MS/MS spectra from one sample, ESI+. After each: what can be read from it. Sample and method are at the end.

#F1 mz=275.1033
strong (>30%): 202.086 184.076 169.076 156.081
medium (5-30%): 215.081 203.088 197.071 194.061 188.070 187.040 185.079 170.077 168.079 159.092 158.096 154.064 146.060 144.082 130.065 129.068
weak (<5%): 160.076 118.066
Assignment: Precursor loses C5H7NO3 to 146.060. Formula candidates: C14H15N2O4+ (score 0.74, explains 68%). If right, neutral C14H14N2O4, [M+H]+. If C14H15N2O4+: peaks explained: 215.081 C12H11N2O2+, 202.086 C12H12NO2+, 197.071 C12H9N2O+, 194.061 C13H8NO+, 188.070 C11H10NO2+, 187.040 C11H7O3+, 184.076 C12H10NO+, 169.076 C11H9N2+, 160.076 C10H10NO+, 159.092 C10H11N2+, 158.096 C11H12N+, 156.081 C11H10N+, 146.060 C9H8NO+, 144.082 C10H10N+, 130.065 C9H8N+, 118.066 C8H8N+. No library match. Elutes at 1.6 min.

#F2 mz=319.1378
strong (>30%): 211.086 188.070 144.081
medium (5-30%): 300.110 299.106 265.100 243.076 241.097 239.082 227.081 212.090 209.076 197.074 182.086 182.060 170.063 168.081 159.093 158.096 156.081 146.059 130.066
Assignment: By mass alone: 130.066 C9H8N+. Often a marker: 130.066 (indole methylene); isomers are possible. Formula: undetermined. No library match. Elutes at 1.6 min.

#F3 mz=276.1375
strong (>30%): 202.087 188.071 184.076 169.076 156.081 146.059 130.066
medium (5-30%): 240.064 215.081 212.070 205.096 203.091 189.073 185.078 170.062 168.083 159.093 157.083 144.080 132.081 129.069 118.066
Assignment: By mass alone: 156.081 C11H10N+, 132.081 C9H10N+. Formula: undetermined. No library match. Elutes at 1.7 min.

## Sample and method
Source given for the study: food metagenome
Acquired on: maXis
Preparation in this study: Standard ethanol extraction; C18 reversed-phase UHPLC; Bruker maXis Impact Q-TOF, positive polarity LC-MS/MS.
Method: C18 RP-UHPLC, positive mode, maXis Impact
Material: grape
Extract: ethanol
Study: GFOP - Food - Plate12 fruit vegetable
